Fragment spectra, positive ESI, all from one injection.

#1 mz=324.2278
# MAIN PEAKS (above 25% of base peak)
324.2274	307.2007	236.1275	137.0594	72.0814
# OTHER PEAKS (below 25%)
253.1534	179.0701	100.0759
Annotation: C17H30N3O3+; most likely C17H29N3O3 as [M+H]+. No structure assigned. It comes off at 0.5 min.

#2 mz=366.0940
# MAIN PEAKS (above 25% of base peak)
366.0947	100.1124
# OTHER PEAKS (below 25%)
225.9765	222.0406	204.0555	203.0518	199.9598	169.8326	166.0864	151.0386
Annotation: Candidate ion formulas, none certain: C16H20N3O3S2+, score 0.77; C15H16N3O8+, score 0.22. Top candidate: [M+H]+ of C16H19N3O3S2. Assuming C16H20N3O3S2+: peaks explained: 222.0406 C11H12NS2+, 166.0864 C9H12NO2+, 151.0386 C8H7O3+, 100.1124 C6H14N+. It comes off at 0.6 min.

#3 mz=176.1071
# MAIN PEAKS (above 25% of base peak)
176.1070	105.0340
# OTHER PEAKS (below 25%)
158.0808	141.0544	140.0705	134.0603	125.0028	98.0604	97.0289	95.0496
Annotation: Tentative composition C11H14NO+. It comes off at 0.8 min.
Fragment ions: 176.1070 C11H14NO+ (precursor); 134.0603 C8H8NO+ (C3H6 lost); 105.0340 C7H5O+ (C4H9N lost); 98.0604 C5H8NO+ (C6H6 lost); 95.0496 C6H7O+ (C5H7N lost)

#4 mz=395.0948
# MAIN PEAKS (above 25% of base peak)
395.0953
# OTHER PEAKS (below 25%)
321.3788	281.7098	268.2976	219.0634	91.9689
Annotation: Tentative composition C16H20NaO10+. It comes off at 1.3 min.

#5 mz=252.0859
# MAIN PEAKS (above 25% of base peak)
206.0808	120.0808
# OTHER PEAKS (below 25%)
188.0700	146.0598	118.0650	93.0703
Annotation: [M+H]+ of C12H13NO5, probably n-carboxyacetyl-d-phenylalanine, O=C(O)CC(=O)NC(Cc1ccccc1)C(=O)O. Class: Carboxylic acids and derivatives. It comes off at 1.3 min.
Fragment ions: 206.0808 C11H12NO3+ (CH2O2 lost); 146.0598 C9H8NO+; 120.0808 C8H10N+ phenylalanine immonium; 118.0650 C8H8N+
Candidates for C12H13NO5 [M+H]+, with the chance of each: n-carboxyacetyl-d-phenylalanine, O=C(O)CC(=O)NC(Cc1ccccc1)C(=O)O 75%; none of these 25%

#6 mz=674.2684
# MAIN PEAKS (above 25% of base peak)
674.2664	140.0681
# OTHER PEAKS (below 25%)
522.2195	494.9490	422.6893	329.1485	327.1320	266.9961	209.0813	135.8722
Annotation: Candidate ion formulas, none certain: C34H41N3NaO10+, score 0.23. It comes off at 1.5 min.

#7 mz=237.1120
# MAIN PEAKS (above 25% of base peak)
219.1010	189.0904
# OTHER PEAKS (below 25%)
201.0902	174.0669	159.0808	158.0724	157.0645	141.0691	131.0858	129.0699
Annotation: Composition C13H17O4+; not identified further. This scan alone may not settle the call. It comes off at 1.6 min.

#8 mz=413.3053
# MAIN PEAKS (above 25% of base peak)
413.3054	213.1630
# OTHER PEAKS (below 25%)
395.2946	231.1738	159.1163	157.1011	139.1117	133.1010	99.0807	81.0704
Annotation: Tentative composition C27H41O3+. It comes off at 2.1 min.

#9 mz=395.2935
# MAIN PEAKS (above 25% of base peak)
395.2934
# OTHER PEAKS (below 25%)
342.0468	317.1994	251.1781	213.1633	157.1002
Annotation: Tentative composition C27H39O2+. This scan alone may not settle the call. It comes off at 2.1 min.

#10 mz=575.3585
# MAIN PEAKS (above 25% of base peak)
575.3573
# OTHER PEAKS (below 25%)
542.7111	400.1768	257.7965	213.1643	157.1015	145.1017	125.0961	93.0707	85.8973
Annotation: Tentative composition C33H51O8+. This scan alone may not settle the call. It comes off at 2.5 min.
Fragment ions: 575.3573 C33H51O8+ (precursor); 213.1643 C16H21+; 157.1015 C12H13+; 145.1017 C11H13+; 125.0961 C8H13O+; 93.0707 C7H9+

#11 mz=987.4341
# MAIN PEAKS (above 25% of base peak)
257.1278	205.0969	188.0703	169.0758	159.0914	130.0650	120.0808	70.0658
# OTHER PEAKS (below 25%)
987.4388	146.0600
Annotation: Tentative composition C51H59N10O11+. It comes off at 2.6 min.
Fragment ions: 987.4388 C51H59N10O11+ (precursor); 257.1278 C13H15N5O+•; 205.0969 C11H13N2O2+; 188.0703 C11H10NO2+; 169.0758 C11H9N2+; 159.0914 C10H11N2+; 146.0600 C9H8NO+; 130.0650 C9H8N+; 120.0808 C8H10N+; 70.0658 C4H8N+

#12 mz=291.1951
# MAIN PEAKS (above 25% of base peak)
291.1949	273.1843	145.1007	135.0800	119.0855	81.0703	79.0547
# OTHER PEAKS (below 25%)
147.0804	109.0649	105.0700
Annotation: Composition C18H27O3+; not identified further. It comes off at 3.1 min.
Fragment ions: 291.1949 C18H27O3+ (precursor); 147.0804 C10H11O+; 145.1007 C11H13+; 135.0800 C9H11O+; 119.0855 C9H11+; 109.0649 C7H9O+; 105.0700 C8H9+; 81.0703 C6H9+; 79.0547 C6H7+

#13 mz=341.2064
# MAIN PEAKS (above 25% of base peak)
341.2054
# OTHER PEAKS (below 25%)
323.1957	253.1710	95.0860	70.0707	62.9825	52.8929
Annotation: Mass differences fit H2O to 323.1957. By mass alone: 95.0860 C7H11+. It comes off at 4.5 min.

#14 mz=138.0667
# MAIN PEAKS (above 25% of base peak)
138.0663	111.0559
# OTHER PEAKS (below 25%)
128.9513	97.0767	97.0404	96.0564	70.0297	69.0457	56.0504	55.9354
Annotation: C6H8N3O+; most likely C6H7N3O as [M+H]+. No structure assigned. It comes off at 5.2 min.
Fragment ions: 138.0663 C6H8N3O+ (precursor); 111.0559 C5H7N2O+ (HCN lost); 97.0404 C4H5N2O+ (C2H3N lost); 96.0564 C4H6N3+ (C2H2O lost); 70.0297 C3H4NO+ (C3H4N2 lost); 69.0457 C3H5N2+ (C3H3NO lost)
Candidates for C6H7N3O [M+H]+, with the chance of each: N,N-bis(cyanomethyl)acetamide, CC(=O)N(CC#N)CC#N 7%; 2-[cyanomethyl(2-oxoethyl)amino]acetonitrile, N#CCN(CC#N)CC=O 4%; none of these 89%

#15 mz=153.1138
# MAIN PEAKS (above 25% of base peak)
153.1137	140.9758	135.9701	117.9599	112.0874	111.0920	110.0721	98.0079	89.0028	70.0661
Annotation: Composition C7H13N4+; not identified further. This scan alone may not settle the call. It comes off at 6.8 min.

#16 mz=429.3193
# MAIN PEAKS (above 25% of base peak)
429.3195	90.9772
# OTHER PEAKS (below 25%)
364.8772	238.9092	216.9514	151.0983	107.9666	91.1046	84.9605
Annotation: Tentative composition C22H46NaO6+. This ion alone may not settle the call. It comes off at 8.4 min.

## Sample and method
Instrument: Orbitrap
Study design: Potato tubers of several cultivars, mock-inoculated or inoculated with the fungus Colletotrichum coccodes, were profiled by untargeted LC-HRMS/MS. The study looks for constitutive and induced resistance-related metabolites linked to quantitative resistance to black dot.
Sample: run type: pooled QC
